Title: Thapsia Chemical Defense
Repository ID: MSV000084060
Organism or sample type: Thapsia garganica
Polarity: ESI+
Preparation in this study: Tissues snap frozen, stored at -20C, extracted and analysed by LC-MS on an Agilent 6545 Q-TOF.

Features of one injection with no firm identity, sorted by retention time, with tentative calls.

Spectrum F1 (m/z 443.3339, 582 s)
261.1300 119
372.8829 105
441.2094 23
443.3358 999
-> Tentative composition C23H48NaO6+.

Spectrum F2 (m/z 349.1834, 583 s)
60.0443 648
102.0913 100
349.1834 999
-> Fragments with one fitting formula: 60.0443 C2H6NO+.

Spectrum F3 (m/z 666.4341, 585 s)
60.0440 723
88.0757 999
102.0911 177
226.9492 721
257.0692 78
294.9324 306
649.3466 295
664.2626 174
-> Fragments with one fitting formula: 88.0757 C4H10NO+, 60.0440 C2H6NO+.

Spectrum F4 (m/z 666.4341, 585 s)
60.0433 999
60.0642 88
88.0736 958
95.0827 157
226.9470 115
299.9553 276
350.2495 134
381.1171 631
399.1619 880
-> Tentative composition C33H65NO10P+.
Fragment ions: 381.1171: C14H24NO9P+• | 226.9470: C3H2NO9P+• | 60.0433: C2H6NO+

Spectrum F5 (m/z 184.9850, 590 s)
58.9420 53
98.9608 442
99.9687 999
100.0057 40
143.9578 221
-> Reads as inorganic or metal-containing ion.

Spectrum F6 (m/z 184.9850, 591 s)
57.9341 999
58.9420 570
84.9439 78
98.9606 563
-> Reads as inorganic or metal-containing ion.

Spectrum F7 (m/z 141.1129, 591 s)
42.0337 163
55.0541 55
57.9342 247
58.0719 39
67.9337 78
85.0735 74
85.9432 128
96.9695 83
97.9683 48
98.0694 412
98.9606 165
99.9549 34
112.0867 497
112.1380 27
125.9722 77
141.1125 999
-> [M+H]+ of C6H12N4; a weak lead is Methenamine, C1N2CN3CN1CN(C2)C3 or something close to it.

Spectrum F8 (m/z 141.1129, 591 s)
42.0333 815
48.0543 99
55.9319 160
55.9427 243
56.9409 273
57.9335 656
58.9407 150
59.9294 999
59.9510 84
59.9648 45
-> Composition C6H13N4+; not identified further. This scan alone may not settle the call. Some main peaks are unassigned, so the spectrum may be mixed.

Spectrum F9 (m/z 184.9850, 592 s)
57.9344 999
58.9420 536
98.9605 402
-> Reads as inorganic or metal-containing ion.

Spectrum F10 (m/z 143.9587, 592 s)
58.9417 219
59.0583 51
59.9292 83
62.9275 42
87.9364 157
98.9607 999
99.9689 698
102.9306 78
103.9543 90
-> Reads as inorganic or metal-containing ion.

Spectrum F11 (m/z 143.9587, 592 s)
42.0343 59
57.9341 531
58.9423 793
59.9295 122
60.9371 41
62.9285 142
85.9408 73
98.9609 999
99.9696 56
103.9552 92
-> Reads as inorganic or metal-containing ion.

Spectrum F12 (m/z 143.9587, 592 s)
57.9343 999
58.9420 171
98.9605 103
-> Reads as inorganic or metal-containing ion.

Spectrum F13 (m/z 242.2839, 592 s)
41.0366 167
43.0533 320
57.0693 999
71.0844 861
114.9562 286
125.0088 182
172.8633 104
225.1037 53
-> Composition C16H36N+; not identified further. Likely class: Organonitrogen compounds. This scan alone may not settle the call.
Fragment ions: 71.0844: C5H11+ | 57.0693: C4H9+ | 43.0533: C3H7+

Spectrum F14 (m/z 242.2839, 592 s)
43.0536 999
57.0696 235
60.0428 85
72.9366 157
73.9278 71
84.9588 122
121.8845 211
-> Composition C16H36N+; not identified further. Likely class: Organonitrogen compounds. This scan alone may not settle the call.
Fragment ions: 57.0696: C4H9+ | 43.0536: C3H7+

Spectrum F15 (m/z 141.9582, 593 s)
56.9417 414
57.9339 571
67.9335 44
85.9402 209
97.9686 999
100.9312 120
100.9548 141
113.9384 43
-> Reads as inorganic or metal-containing ion.

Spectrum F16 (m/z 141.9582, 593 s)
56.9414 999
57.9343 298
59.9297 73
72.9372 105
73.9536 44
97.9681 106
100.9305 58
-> Reads as inorganic or metal-containing ion.

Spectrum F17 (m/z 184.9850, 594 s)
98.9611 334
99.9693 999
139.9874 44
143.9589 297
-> Reads as inorganic or metal-containing ion.

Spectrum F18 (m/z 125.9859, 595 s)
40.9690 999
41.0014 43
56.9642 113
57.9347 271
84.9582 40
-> Reads as inorganic or metal-containing ion.

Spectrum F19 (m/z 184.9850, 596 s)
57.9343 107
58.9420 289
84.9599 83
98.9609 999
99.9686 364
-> Reads as inorganic or metal-containing ion.

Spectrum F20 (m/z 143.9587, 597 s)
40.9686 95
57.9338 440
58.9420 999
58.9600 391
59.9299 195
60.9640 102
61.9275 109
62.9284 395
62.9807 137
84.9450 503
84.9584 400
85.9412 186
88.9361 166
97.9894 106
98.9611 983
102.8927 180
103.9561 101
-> Reads as inorganic or metal-containing ion.

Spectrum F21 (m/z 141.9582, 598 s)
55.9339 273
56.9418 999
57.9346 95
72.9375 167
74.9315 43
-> Reads as inorganic or metal-containing ion.

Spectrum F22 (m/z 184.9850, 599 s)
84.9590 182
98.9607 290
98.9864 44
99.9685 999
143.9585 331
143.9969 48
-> Reads as inorganic or metal-containing ion.

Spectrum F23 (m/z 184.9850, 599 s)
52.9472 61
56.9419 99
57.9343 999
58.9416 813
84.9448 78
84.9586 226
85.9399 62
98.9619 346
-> Reads as inorganic or metal-containing ion.

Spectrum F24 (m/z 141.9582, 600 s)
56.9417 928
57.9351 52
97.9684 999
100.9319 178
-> Reads as inorganic or metal-containing ion.
